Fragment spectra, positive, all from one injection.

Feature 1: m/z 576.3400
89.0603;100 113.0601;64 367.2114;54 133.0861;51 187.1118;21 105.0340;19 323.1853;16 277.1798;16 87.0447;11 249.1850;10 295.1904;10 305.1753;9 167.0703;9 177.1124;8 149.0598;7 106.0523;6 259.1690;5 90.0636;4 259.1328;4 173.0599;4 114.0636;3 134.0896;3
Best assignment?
Fragments with one fitting formula: 113.0601 C6H9O2+, 89.0603 C4H9O2+, 87.0447 C4H7O2+. Often a marker: 89.0603 (polyethylene glycol unit); isomers are possible. Ranked ion formulas (unconfirmed): C28H50NO11+, score 0.44. RT 12.1 min.

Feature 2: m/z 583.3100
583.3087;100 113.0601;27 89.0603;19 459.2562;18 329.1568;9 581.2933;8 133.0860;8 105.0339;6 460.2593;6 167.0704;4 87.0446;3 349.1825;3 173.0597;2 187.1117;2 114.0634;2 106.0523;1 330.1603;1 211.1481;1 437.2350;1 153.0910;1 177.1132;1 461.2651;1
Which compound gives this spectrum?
Fragments with one fitting formula: 89.0603 C4H9O2+, 87.0446 C4H7O2+. Often a marker: 89.0603 (polyethylene glycol unit); isomers are possible. RT 12.1 min.

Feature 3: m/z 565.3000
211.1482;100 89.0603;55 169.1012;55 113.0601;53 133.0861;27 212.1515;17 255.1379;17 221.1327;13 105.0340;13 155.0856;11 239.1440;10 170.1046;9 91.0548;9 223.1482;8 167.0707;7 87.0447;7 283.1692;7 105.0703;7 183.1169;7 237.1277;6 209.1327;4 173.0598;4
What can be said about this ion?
Fragments with one fitting formula: 169.1012 C13H13+, 155.0856 C12H11+, 113.0601 C6H9O2+, 105.0703 C8H9+, 91.0548 C7H7+, 89.0603 C4H9O2+, 87.0447 C4H7O2+. Often a marker: 89.0603 (polyethylene glycol unit); isomers are possible. Ranked ion formulas (unconfirmed): C30H45O10+, score 0.40; C28H46NaO10+, score 0.11. RT 12.1 min.

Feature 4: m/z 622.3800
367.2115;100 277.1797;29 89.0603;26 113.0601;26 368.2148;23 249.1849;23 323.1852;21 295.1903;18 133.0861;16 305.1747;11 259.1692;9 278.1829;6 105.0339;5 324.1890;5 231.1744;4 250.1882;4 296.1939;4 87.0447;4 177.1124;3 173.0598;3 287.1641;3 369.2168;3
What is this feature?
Fragments with one fitting formula: 113.0601 C6H9O2+, 89.0603 C4H9O2+. Often a marker: 89.0603 (polyethylene glycol unit); isomers are possible. RT 12.1 min.

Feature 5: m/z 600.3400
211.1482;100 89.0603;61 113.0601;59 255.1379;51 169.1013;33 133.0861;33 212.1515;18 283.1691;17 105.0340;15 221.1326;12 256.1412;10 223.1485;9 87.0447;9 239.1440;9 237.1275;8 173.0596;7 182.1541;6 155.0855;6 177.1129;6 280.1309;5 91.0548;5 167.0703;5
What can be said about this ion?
Ranked ion formulas (unconfirmed): C30H50NO11+, score 0.56. Assuming C30H50NO11+: fragments: 283.1691 C19H23O2+, 255.1379 C17H19O2+, 239.1440 C17H19O+, 237.1275 C17H17O+, 223.1485 C17H19+, 221.1326 C17H17+, 211.1482 C16H19+, 182.1541 C11H20NO+, 177.1129 C8H17O4+, 173.0596 C11H9O2+, 169.1013 C13H13+, 167.0703 C9H11O3+, 155.0855 C12H11+, 113.0601 C6H9O2+, 105.0340 C7H5O+, 91.0548 C7H7+, 89.0603 C4H9O2+, 87.0447 C4H7O2+. RT 12.1 min.

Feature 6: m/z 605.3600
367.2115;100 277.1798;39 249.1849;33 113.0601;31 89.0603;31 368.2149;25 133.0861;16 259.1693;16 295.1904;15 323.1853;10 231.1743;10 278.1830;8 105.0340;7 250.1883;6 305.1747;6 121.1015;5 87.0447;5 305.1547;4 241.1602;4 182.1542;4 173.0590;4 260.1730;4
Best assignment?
Fragments with one fitting formula: 121.1015 C9H13+, 113.0601 C6H9O2+, 89.0603 C4H9O2+. Often a marker: 89.0603 (polyethylene glycol unit); isomers are possible. RT 12.1 min.

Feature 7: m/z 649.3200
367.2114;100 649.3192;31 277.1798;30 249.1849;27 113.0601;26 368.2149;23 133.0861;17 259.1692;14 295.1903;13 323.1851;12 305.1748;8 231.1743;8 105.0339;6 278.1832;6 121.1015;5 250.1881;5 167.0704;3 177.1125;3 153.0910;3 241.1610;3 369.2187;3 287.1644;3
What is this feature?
Fragments with one fitting formula: 113.0601 C6H9O2+. Ranked ion formulas (unconfirmed): C29H49N2O14+, score 0.13. RT 12.2 min.

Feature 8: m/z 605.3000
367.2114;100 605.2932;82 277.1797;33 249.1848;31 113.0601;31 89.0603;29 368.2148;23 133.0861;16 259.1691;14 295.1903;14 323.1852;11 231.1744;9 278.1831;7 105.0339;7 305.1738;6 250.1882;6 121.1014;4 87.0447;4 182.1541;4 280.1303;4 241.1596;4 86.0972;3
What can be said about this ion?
Fragments with one fitting formula: 113.0601 C6H9O2+, 89.0603 C4H9O2+. Often a marker: 89.0603 (polyethylene glycol unit); isomers are possible. RT 12.2 min.

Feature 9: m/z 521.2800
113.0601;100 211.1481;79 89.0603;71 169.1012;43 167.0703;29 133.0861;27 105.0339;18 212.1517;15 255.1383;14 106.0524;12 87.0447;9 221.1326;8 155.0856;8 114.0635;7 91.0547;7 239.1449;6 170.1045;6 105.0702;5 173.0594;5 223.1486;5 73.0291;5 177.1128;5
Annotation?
Fragments with one fitting formula: 169.1012 C13H13+, 155.0856 C12H11+, 113.0601 C6H9O2+, 105.0702 C8H9+, 91.0547 C7H7+, 89.0603 C4H9O2+, 87.0447 C4H7O2+. Often a marker: 89.0603 (polyethylene glycol unit); isomers are possible. RT 12.2 min.

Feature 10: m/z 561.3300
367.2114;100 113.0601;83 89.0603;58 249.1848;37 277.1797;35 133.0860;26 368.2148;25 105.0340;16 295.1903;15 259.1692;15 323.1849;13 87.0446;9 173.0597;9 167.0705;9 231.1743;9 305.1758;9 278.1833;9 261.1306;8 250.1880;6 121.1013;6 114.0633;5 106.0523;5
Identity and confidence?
Fragments with one fitting formula: 121.1013 C9H13+, 89.0603 C4H9O2+, 87.0446 C4H7O2+. Often a marker: 89.0603 (polyethylene glycol unit); isomers are possible. RT 12.2 min.

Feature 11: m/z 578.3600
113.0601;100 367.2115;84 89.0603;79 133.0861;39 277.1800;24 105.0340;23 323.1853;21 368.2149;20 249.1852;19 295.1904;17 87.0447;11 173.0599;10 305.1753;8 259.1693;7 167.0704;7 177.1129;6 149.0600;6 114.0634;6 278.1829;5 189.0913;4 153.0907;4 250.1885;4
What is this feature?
Fragments with one fitting formula: 113.0601 C6H9O2+, 89.0603 C4H9O2+, 87.0447 C4H7O2+. Often a marker: 89.0603 (polyethylene glycol unit); isomers are possible. RT 12.2 min.

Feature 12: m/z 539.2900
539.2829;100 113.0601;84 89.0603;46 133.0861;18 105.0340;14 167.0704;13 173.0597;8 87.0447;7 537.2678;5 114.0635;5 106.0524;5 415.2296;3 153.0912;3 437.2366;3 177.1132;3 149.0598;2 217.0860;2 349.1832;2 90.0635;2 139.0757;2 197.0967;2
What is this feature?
Fragments with one fitting formula: 113.0601 C6H9O2+, 89.0603 C4H9O2+, 87.0447 C4H7O2+. Often a marker: 89.0603 (polyethylene glycol unit); isomers are possible. RT 12.2 min.

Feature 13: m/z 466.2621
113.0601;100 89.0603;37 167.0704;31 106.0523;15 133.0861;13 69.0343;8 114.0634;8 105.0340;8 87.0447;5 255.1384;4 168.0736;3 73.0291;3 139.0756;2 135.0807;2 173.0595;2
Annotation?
Fragments with one fitting formula: 113.0601 C6H9O2+, 89.0603 C4H9O2+, 69.0343 C4H5O+. Often a marker: 89.0603 (polyethylene glycol unit); isomers are possible. RT 12.2 min.

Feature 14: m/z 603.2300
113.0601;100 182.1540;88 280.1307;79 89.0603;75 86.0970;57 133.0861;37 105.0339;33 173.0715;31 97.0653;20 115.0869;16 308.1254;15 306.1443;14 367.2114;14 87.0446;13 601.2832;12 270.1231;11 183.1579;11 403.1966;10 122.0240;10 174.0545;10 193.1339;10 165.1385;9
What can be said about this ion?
Fragments with one fitting formula: 165.1385 C10H17N2+, 115.0869 C5H11N2O+, 113.0601 C6H9O2+, 97.0653 C6H9O+, 89.0603 C4H9O2+, 87.0446 C4H7O2+, 86.0970 C5H12N+. Often a marker: 89.0603 (polyethylene glycol unit), 86.0970 (leucine or isoleucine immonium); isomers are possible. RT 12.2 min.

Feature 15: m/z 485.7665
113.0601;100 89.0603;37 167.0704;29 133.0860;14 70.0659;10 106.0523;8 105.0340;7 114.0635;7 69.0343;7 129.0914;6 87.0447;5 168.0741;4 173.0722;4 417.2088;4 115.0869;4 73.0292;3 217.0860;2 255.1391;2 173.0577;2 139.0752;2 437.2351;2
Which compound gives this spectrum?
Fragments with one fitting formula: 113.0601 C6H9O2+, 89.0603 C4H9O2+, 70.0659 C4H8N+, 69.0343 C4H5O+. Often a marker: 89.0603 (polyethylene glycol unit); isomers are possible. RT 12.2 min.

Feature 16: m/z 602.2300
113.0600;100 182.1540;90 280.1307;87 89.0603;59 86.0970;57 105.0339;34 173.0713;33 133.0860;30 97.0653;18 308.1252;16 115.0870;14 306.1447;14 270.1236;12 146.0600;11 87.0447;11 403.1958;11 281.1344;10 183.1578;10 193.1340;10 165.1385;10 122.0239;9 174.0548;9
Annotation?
Fragments with one fitting formula: 165.1385 C10H17N2+, 115.0870 C5H11N2O+, 97.0653 C6H9O+, 89.0603 C4H9O2+, 87.0447 C4H7O2+, 86.0970 C5H12N+. Often a marker: 89.0603 (polyethylene glycol unit), 86.0970 (leucine or isoleucine immonium); isomers are possible. RT 12.3 min.

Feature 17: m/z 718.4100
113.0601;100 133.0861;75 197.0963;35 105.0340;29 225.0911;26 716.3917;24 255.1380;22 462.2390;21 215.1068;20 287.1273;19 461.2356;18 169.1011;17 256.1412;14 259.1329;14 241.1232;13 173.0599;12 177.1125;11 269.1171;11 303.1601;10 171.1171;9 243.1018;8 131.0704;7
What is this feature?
Fragments with one fitting formula: 171.1171 C13H15+, 169.1011 C13H13+, 113.0601 C6H9O2+. Ranked ion formulas (unconfirmed): C39H61NO9P+, score 0.11. RT 12.3 min.

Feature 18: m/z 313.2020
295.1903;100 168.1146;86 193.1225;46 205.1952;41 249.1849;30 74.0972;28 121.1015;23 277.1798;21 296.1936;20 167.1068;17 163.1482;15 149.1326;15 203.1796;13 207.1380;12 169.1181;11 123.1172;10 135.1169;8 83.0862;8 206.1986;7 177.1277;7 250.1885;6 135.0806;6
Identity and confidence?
Ion formula probably C17H29O5+. Another ion of the same compound would help confirm this. Confidence 0.83. RT 12.4 min.
Peak assignments: 83.0862: C6H11+ | 121.1015: C9H13+ | 123.1172: C9H15+ | 135.0806: C9H11O+ | 135.1169: C10H15+ | 149.1326: C11H17+ | 163.1482: C12H19+ | 167.1068: C10H15O2+ | 177.1277: C12H17O+ | 193.1225: C12H17O2+ | 203.1796: C15H23+ | 205.1952: C15H25+ | 207.1380: C13H19O2+ | 249.1849: C16H25O2+ (CH2O2 + H2O lost) | 277.1798: C17H25O3+ (2 H2O lost) | 295.1903: C17H27O4+ (H2O lost)

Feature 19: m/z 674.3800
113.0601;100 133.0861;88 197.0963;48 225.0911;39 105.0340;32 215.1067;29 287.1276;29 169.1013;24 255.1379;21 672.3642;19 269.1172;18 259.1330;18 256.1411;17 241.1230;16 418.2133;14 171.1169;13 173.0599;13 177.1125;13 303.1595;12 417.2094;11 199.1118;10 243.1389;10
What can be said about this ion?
Fragments with one fitting formula: 171.1169 C13H15+, 169.1013 C13H13+, 113.0601 C6H9O2+. RT 12.4 min.

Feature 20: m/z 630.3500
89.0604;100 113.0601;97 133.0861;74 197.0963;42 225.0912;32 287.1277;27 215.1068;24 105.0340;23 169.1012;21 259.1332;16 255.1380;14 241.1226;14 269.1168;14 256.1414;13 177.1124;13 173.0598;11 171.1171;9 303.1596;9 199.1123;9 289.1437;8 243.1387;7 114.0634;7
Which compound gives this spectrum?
Ranked ion formulas (unconfirmed): C31H52NO12+, score 0.64. The first would be C31H48O12 as [M+NH4]+. Assuming C31H52NO12+: fragments: 303.1596 C18H23O4+, 289.1437 C17H21O4+, 287.1277 C17H19O4+, 269.1168 C17H17O3+, 259.1332 C16H19O3+, 255.1380 C17H19O2+, 243.1387 C16H19O2+, 241.1226 C16H17O2+, 225.0912 C15H13O2+, 215.1068 C14H15O2+, 199.1123 C14H15O+, 197.0963 C14H13O+, 177.1124 C8H17O4+, 173.0598 C11H9O2+, 171.1171 C13H15+, 169.1012 C13H13+, 113.0601 C6H9O2+, 105.0340 C7H5O+, 89.0604 C4H9O2+. RT 12.4 min.

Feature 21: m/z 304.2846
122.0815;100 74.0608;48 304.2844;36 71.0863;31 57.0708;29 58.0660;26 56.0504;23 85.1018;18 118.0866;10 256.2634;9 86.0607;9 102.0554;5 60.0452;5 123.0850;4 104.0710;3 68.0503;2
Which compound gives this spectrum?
C17H38NO3+; most likely C17H37NO3 as [M+H]+. No structure assigned. Confidence 0.81. RT 12.5 min.
Peak assignments: 56.0504: C3H6N+ | 57.0708: C4H9+ | 58.0660: C3H8N+ | 60.0452: C2H6NO+ | 71.0863: C5H11+ | 74.0608: C3H8NO+ | 85.1018: C6H13+ | 86.0607: C4H8NO+ | 102.0554: C4H8NO2+ | 118.0866: C5H12NO2+ | 122.0815: C4H12NO3+ | 256.2634: C16H34NO+ (CH4O2 lost) | 304.2844: C17H38NO3+ precursor
Chance of each structure for C17H37NO3 [M+H]+: N,N-bis(2-hydroxyethyl)tridecan-1-amine oxide, CCCCCCCCCCCCC[N+]([O-])(CCO)CCO 0.51 | CCCCCCCCCCCC(C)[N+]([O-])(CCO)CCO (in silico) 0.03 | none of these 0.46

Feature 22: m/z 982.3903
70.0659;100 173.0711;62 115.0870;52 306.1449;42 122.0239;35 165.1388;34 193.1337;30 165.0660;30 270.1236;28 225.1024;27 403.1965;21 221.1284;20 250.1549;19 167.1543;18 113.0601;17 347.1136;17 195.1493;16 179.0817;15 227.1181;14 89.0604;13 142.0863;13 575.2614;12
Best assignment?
Fragments with one fitting formula: 167.1543 C10H19N2+, 165.1388 C10H17N2+, 115.0870 C5H11N2O+, 113.0601 C6H9O2+, 89.0604 C4H9O2+, 70.0659 C4H8N+. Often a marker: 70.0659 (proline immonium); isomers are possible. RT 12.5 min.

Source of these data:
Organism: Theonella swinhoei
Acquired on: Q Exactive
This injection: strain: yellow chemotype
Project: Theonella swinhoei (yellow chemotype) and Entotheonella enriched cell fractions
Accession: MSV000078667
